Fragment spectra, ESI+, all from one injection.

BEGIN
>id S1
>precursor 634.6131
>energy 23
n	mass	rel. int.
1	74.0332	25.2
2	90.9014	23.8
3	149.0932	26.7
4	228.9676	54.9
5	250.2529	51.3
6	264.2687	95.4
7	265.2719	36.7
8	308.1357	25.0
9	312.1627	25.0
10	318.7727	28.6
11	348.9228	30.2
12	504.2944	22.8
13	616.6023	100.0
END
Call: A weak lead: Cer 41:2;O2, C41H79NO3, [M+H]+. Some main peaks are unassigned, so the spectrum may be mixed. It comes off at 521 s.

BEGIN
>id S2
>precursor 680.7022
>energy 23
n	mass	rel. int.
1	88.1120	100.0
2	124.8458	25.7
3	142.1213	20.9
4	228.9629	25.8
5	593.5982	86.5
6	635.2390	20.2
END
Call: Formula candidates: C43H90N3O2+ (50% of fragment height). It comes off at 522 s.

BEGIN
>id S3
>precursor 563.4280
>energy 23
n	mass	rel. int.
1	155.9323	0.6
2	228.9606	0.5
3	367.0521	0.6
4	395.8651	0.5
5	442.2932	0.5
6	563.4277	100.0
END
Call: Tentative composition C32H60NaO6+. This scan alone may not settle the call. It comes off at 524 s.

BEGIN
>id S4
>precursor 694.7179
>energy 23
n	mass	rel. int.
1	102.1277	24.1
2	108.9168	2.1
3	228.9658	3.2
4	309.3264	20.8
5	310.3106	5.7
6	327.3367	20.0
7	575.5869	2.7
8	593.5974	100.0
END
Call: Formula candidates: C44H92N3O2+ (82% of fragment height). If C44H92N3O2+: fragments: 593.5974 C38H77N2O2+, 327.3367 C20H43N2O+, 310.3106 C20H40NO+, 309.3264 C20H41N2+, 102.1277 C6H16N+. It comes off at 521 s.

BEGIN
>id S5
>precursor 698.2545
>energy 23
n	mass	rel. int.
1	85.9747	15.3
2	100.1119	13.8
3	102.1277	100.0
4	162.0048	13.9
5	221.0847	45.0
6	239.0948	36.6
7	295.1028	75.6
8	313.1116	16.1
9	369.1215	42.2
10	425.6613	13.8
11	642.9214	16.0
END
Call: No confident match or formula. The spectrum may be mixed. It comes off at 522 s.

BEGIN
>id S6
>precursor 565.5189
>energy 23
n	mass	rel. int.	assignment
1	71.0856	1.9	C5H11+
2	81.0698	1.5	C6H9+
3	83.0855	2.0	C6H11+
4	85.1013	1.7	C6H13+
5	95.0855	2.5	C7H11+
6	97.1011	1.6	C7H13+
7	109.1012	1.9	C8H13+
8	123.1169	1.3	C9H15+
9	239.2369	2.4	C16H31O+
10	253.2524	2.4	C17H33O+
11	299.3056	1.5
12	309.3252	0.9
13	327.3372	1.3
14	565.5184	100.0	C36H69O4+ (precursor)
END
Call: Tentative composition C36H69O4+. It comes off at 520 s.

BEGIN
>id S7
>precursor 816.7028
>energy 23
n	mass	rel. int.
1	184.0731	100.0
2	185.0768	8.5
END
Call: Lipid SM 42:1;O2 (C47H95N2O6P, [M+H]+); chains and positions are not fixed. What was isolated is the M+1 isotope of that ion. It comes off at 524 s.

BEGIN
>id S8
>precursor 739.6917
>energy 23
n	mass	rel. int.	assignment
1	85.1013	7.0	C6H13+
2	102.1276	100.0	C6H16N+
3	184.0734	12.7	C9H12O4+•
4	188.9831	2.2
5	220.2069	2.2
6	228.9605	3.0
7	228.9724	3.5
8	361.2737	2.3
9	363.2898	3.5
10	368.9673	2.2
11	378.2760	2.6
12	388.2529	2.1
13	496.3918	2.1
14	680.4984	5.2
END
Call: Tentative composition C45H91N2O5+. Another ion of the same compound would help confirm this. It comes off at 522 s.

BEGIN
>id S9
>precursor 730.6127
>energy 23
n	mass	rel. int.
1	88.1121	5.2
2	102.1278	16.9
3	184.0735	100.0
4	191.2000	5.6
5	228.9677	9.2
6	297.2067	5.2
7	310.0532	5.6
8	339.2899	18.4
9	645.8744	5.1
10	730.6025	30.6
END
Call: Not annotated. It comes off at 521 s.

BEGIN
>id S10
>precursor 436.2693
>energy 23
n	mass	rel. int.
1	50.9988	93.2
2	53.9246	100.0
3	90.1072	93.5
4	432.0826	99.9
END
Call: Tentative composition C24H38NO6+. This scan alone may not settle the call. Some main peaks are unassigned, so the spectrum may be mixed. It comes off at 523 s.

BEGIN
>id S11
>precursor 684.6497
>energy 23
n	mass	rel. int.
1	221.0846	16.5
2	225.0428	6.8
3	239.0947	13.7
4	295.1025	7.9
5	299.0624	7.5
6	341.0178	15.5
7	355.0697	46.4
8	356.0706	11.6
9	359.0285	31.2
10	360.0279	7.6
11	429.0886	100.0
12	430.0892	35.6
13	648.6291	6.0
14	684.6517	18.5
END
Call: Tentative composition C42H86NO5+. The call may need more than this one scan. Some main peaks are unassigned, so the spectrum may be mixed. It comes off at 520 s.

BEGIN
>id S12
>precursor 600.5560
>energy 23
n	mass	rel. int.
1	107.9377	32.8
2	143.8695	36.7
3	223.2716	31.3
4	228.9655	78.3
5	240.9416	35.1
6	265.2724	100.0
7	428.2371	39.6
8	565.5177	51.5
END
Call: Tentative composition C36H74NO5+. Some main peaks are unassigned, so the spectrum may be mixed. It comes off at 519 s.

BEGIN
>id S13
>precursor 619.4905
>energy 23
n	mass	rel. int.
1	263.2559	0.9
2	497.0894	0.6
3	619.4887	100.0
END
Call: Ion formula C36H68NaO6+; adduct and structure open. Another ion of the same compound would help confirm this. It comes off at 524 s.

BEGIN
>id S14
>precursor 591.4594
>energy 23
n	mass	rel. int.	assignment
1	81.0698	0.6	C6H9+
2	95.0856	0.8	C7H11+
3	97.1012	0.7	C7H13+
4	123.1169	0.6	C9H15+
5	228.9670	0.7
6	253.2530	0.6	C17H33O+
7	265.2527	0.9	C18H33O+
8	591.4599	100.0	C34H64NaO6+ (precursor)
END
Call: Tentative composition C34H64NaO6+. It comes off at 523 s.

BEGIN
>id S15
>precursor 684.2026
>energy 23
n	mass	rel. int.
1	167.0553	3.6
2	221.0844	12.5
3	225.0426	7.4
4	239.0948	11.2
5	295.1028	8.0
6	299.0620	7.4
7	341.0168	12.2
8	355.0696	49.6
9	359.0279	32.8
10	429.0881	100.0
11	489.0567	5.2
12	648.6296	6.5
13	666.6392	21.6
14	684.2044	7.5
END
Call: Reads as siloxane background ion. It comes off at 523 s.

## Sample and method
Organism or sample type: Homo sapiens
Mass spectrometer: Thermo Orbitrap Exploris 240
Preparation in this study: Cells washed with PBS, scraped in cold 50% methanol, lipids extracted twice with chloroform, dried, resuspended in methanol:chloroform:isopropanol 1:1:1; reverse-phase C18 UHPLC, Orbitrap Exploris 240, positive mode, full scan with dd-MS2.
Sample metadata: time: 48 hours post infection; material: cultured fibroblast cells; treatment: HCMV infection (TB40/E-GFP); strain: HFF-hTERT fibroblasts; chromatography: Reversed phase; Phenomenex Kinetex C18 (100 x 2.1mm,2.6um)
Title: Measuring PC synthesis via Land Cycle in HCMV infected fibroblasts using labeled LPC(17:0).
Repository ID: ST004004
